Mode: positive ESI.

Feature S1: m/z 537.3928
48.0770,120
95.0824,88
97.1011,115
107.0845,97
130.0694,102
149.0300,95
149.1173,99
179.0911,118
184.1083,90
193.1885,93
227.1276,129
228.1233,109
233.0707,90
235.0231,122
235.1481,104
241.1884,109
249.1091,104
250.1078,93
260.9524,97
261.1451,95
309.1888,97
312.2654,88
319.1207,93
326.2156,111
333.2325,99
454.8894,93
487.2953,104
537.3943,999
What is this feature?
Ion formula probably C35H53O4+. A better scan would help confirm this. RT = 464 s

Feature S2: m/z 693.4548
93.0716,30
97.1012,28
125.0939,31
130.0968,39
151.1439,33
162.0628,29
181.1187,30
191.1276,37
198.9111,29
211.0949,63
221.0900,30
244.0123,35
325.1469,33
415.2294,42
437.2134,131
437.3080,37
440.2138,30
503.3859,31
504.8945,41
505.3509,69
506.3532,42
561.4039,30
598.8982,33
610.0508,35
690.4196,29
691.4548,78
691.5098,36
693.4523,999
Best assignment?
Fragments with one fitting formula: 130.0968 C5H12N3O+, 97.1012 C7H13+. No formula scored well. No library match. RT = 583 s

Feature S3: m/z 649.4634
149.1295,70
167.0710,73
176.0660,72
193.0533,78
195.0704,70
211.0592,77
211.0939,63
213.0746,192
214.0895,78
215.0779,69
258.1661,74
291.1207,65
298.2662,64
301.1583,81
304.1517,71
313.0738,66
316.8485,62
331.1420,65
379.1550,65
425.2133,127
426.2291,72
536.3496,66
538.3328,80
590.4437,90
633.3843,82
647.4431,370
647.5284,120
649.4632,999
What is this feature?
Fragments with one fitting formula: 167.0710 C9H11O3+. No formula scored well. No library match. RT = 680 s

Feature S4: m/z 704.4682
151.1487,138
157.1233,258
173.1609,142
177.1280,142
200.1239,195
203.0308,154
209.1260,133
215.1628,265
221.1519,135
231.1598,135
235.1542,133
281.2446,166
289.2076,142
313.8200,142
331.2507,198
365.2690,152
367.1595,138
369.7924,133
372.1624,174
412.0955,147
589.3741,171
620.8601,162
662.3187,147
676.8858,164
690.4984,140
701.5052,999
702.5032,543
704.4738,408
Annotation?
Fragments with one fitting formula: 157.1233 C9H17O2+, 151.1487 C11H19+. No formula scored well. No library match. RT = 645 s

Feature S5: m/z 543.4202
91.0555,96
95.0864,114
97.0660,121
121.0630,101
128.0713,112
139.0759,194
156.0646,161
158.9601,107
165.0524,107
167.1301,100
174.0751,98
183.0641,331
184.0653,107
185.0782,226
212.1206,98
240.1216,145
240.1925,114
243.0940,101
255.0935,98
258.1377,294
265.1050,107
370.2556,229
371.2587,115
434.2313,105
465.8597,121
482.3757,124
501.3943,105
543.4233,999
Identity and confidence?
Fragments with one fitting formula: 128.0713 C6H10NO2+, 95.0864 C7H11+. No formula scored well. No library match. RT = 572 s

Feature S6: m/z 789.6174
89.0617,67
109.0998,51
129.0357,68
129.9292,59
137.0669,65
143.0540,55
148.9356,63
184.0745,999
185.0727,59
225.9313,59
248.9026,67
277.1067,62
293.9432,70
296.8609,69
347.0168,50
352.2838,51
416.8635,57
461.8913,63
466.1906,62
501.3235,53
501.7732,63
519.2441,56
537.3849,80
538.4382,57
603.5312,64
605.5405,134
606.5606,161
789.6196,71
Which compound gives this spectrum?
A weak lead: PC 36:1, C44H86NO8P, [M+H]+. What was isolated is the M+1 isotope of that ion. (p = 0.57). RT = 796 s

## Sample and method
Source: Mus musculus
Mass spectrometer: maXis
Extract: ethanol-water (9:1)
Health: healthy
Sex: female
Method: extraction ethanol-water (9:1); C18 positive ESI
Genotype: specific pathogen free
Title: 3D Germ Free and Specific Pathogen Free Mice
